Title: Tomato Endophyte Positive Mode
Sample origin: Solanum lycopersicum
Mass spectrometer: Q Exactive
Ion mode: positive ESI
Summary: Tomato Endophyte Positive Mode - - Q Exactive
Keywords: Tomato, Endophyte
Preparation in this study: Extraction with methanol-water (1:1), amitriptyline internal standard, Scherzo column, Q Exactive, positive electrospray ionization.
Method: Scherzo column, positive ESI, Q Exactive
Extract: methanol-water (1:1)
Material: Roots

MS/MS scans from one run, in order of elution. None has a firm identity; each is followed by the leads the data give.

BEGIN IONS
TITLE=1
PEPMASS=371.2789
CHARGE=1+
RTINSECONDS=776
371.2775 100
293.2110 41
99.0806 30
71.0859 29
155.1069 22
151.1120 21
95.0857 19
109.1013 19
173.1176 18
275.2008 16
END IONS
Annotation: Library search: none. Ranked ion formulas (unconfirmed): C21H39O5+ (score 0.86, explains 100%). The first would be C21H38O5 as [M+H]+. If C21H39O5+: main product ions: 293.2110 C18H29O3+, 275.2008 C18H27O2+, 173.1176 C9H17O3+, 155.1069 C9H15O2+, 151.1120 C10H15O+, 109.1013 C8H13+, 99.0806 C6H11O+, 95.0857 C7H11+, 71.0859 C5H11+.

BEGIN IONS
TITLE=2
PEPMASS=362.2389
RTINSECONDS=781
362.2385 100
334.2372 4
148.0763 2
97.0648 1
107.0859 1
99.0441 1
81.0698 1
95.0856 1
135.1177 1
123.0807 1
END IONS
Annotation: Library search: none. No formula scored well. Fragments with one fitting formula: 135.1177 C10H15+, 123.0807 C8H11O+, 107.0859 C8H11+, 99.0441 C5H7O2+, 95.0856 C7H11+, 81.0698 C6H9+.

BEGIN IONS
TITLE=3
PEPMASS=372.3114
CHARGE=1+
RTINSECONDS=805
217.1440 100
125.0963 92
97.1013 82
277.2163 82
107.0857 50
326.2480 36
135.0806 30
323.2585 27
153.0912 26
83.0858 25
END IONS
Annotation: Likely formula C21H38O4 ([M+NH4]+, ion C21H42NO4+).
Peak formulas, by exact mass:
- m/z 83.0858 C6H11+
- m/z 97.1013 C7H13+
- m/z 107.0857 C8H11+
- m/z 125.0963 C8H13O+
- m/z 135.0806 C9H11O+
- m/z 153.0912 C9H13O2+
- m/z 217.1440 C11H21O4+
- m/z 277.2163 C18H29O2+ (C3H13NO2 lost)
- m/z 323.2585 C20H35O3+ (CH7NO lost)

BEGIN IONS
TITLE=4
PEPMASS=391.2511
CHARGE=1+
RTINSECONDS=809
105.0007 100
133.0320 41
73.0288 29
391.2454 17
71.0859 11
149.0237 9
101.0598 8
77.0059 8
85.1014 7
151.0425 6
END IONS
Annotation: Likely formula C20H38O5S ([M+H]+, ion C20H39O5S+).
Peak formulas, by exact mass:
- m/z 71.0859 C5H11+
- m/z 73.0288 C3H5O2+
- m/z 77.0059 C2H5OS+
- m/z 85.1014 C6H13+
- m/z 101.0598 C5H9O2+
- m/z 105.0007 C3H5O2S+
- m/z 133.0320 C5H9O2S+
- m/z 151.0425 C5H11O3S+

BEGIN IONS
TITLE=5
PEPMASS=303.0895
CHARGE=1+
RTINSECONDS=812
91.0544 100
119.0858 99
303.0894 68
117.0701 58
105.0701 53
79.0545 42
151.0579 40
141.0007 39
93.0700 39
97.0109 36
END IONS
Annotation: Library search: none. Ranked ion formulas (unconfirmed): C13H19O6S+ (score 0.76, explains 96%). The first would be C13H18O6S as [M+H]+. If C13H19O6S+: fragments: 151.0579 C9H11S+, 141.0007 C6H5O2S+, 119.0858 C9H11+, 117.0701 C9H9+, 105.0701 C8H9+, 97.0109 C5H5S+, 93.0700 C7H9+, 91.0544 C7H7+, 79.0545 C6H7+.

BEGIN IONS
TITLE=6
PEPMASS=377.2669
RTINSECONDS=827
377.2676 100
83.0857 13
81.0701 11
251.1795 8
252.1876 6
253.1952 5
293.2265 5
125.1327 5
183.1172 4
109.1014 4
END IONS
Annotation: Likely formula C21H38O4 ([M+Na]+, ion C21H38NaO4+). This ion alone may not settle the call.
Peak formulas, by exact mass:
- m/z 81.0701 C6H9+
- m/z 83.0857 C6H11+
- m/z 109.1014 C8H13+
- m/z 125.1327 C9H17+
- m/z 183.1172 C14H15+
- m/z 253.1952 C19H25+
- m/z 377.2676 C21H38NaO4+ (precursor)

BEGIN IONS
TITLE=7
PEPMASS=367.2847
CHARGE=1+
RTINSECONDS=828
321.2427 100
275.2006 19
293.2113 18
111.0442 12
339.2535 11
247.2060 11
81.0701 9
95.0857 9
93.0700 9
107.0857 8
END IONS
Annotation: Likely formula C22H38O4 ([M+H]+, ion C22H39O4+).
Peak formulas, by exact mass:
- m/z 81.0701 C6H9+
- m/z 93.0700 C7H9+
- m/z 95.0857 C7H11+
- m/z 107.0857 C8H11+
- m/z 111.0442 C6H7O2+
- m/z 247.2060 C17H27O+
- m/z 293.2113 C18H29O3+ (C4H10O lost)
- m/z 321.2427 C20H33O3+ (C2H6O lost)
- m/z 339.2535 C20H35O4+ (C2H4 lost)

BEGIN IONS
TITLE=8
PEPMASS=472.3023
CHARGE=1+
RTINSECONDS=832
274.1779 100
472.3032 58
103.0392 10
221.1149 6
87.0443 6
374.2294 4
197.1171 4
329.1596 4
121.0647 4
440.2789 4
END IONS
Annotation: Likely formula C26H43NO5 ([M+Na]+, ion C26H43NNaO5+). This ion alone may not settle the call.
Peak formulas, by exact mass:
- m/z 87.0443 C4H7O2+
- m/z 103.0392 C4H7O3+
- m/z 121.0647 C8H9O+
- m/z 197.1171 C11H17O3+
- m/z 221.1149 C11H18NaO3+
- m/z 274.1779 C15H25NNaO2+
- m/z 374.2294 C20H33NNaO4+ (C6H10O lost)
- m/z 440.2789 C25H39NNaO4+ (CH4O lost)
- m/z 472.3032 C26H43NNaO5+ (precursor)

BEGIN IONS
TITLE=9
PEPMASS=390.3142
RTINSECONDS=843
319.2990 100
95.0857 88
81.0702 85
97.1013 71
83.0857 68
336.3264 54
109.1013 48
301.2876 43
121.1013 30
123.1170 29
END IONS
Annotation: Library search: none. No formula scored well. Fragments with one fitting formula: 123.1170 C9H15+, 121.1013 C9H13+, 109.1013 C8H13+, 97.1013 C7H13+, 95.0857 C7H11+, 83.0857 C6H11+, 81.0702 C6H9+.

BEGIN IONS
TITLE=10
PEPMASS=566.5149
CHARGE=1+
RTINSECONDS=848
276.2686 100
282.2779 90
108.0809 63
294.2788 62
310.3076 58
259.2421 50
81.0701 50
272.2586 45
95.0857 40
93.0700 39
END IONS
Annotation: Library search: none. No formula scored well. Fragments with one fitting formula: 108.0809 C7H10N+, 95.0857 C7H11+, 93.0700 C7H9+, 81.0701 C6H9+.

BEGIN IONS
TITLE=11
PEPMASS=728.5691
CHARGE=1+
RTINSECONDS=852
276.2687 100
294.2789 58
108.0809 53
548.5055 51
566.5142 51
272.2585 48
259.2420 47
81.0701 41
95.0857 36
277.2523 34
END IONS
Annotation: Likely the lipid HexCer 35:2;O3 (C41H77NO9, [M+H]+).
Peak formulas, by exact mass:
- m/z 81.0701 C6H9+
- m/z 95.0857 C7H11+
- m/z 108.0809 C7H10N+
- m/z 259.2420 C19H31+
- m/z 272.2585 C16H34NO2+
- m/z 276.2687 C19H34N+
- m/z 277.2523 C19H33O+
- m/z 294.2789 C19H36NO+
- m/z 548.5055 C35H66NO3+
- m/z 566.5142 C35H68NO4+

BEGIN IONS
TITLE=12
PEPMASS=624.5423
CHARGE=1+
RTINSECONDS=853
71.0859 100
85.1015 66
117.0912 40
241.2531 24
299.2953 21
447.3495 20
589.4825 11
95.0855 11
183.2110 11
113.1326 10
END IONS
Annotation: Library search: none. No formula scored well. Fragments with one fitting formula: 117.0912 C6H13O2+, 113.1326 C8H17+, 95.0855 C7H11+, 85.1015 C6H13+, 71.0859 C5H11+.

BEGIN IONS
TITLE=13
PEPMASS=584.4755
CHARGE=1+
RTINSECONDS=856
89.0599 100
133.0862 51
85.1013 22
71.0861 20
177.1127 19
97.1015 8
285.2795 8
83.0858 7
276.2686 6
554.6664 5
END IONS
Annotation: [M+NH4]+ of C30H62O9; a weak lead is CCCCCCCCCCCCCCOCCOCCOCCOCCOCCOCCOCCOCCO or something close to it.
Candidates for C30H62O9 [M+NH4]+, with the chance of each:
- CCCCCCCCCCCCCCOCCOCCOCCOCCOCCOCCOCCOCCO: 58%
- something else: 42%
Peak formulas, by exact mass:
- m/z 71.0861 C5H11+
- m/z 83.0858 C6H11+
- m/z 85.1013 C6H13+
- m/z 89.0599 C4H9O2+
- m/z 97.1015 C7H13+
- m/z 133.0862 C6H13O3+
- m/z 177.1127 C8H17O4+
- m/z 276.2686 C19H34N+
- m/z 285.2795 C18H37O2+

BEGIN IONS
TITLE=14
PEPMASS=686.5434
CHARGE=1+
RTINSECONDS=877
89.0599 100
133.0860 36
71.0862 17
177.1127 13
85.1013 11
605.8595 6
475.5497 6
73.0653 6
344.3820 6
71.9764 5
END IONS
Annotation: [M+NH4]+ of C35H72O11; a weak lead is CCCCCCCCCCCCCCCOCCOCCOCCOCCOCCOCCOCCOCCOCCOCCO or something close to it. Class: Organooxygen compounds. This scan alone may not settle the call.
Candidates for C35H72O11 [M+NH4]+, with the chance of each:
- CCCCCCCCCCCCCCCOCCOCCOCCOCCOCCOCCOCCOCCOCCOCCO: 33%
- something else: 67%
Peak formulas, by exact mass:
- m/z 71.0862 C5H11+
- m/z 73.0653 C4H9O+
- m/z 85.1013 C6H13+
- m/z 89.0599 C4H9O2+
- m/z 133.0860 C6H13O3+
- m/z 177.1127 C8H17O4+

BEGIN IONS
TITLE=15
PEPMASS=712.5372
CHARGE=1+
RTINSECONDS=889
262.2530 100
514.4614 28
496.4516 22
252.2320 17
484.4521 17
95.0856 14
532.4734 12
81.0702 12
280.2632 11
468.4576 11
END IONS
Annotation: Likely the lipid HexCer 34:3;O3 (C40H73NO9, [M+H]+).
Peak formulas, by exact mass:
- m/z 81.0702 C6H9+
- m/z 95.0856 C7H11+
- m/z 252.2320 C16H30NO+
- m/z 262.2530 C18H32N+
- m/z 280.2632 C18H34NO+
- m/z 468.4576 C33H58N+
- m/z 484.4521 C33H58NO+
- m/z 514.4614 C34H60NO2+
- m/z 532.4734 C34H62NO3+

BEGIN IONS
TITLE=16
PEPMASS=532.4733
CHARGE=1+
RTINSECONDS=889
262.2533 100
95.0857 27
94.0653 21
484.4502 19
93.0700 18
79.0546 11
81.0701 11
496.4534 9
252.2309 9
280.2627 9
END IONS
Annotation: Tentatively the lipid Cer 34:4;O2 (C34H61NO3, [M+H]+).
Peak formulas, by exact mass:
- m/z 79.0546 C6H7+
- m/z 81.0701 C6H9+
- m/z 93.0700 C7H9+
- m/z 94.0653 C6H8N+
- m/z 95.0857 C7H11+
- m/z 262.2533 C18H32N+
- m/z 280.2627 C18H34NO+
- m/z 484.4502 C33H58NO+ (CH4O2 lost)
- m/z 496.4534 C34H58NO+ (2 H2O lost)

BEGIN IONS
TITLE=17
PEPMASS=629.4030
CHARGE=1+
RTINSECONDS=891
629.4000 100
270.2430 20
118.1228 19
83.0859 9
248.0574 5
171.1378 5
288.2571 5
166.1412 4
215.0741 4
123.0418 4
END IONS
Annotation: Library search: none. No formula scored well. Fragments with one fitting formula: 118.1228 C6H16NO+, 83.0859 C6H11+.

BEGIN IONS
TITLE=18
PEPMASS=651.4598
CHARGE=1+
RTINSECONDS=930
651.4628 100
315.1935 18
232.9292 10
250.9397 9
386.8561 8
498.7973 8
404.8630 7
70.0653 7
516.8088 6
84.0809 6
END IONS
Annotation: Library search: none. No formula scored well. Fragments with one fitting formula: 84.0809 C5H10N+, 70.0653 C4H8N+.

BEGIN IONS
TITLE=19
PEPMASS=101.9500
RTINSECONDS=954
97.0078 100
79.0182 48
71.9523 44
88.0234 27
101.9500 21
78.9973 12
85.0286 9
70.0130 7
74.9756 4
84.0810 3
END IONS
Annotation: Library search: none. No formula scored well.
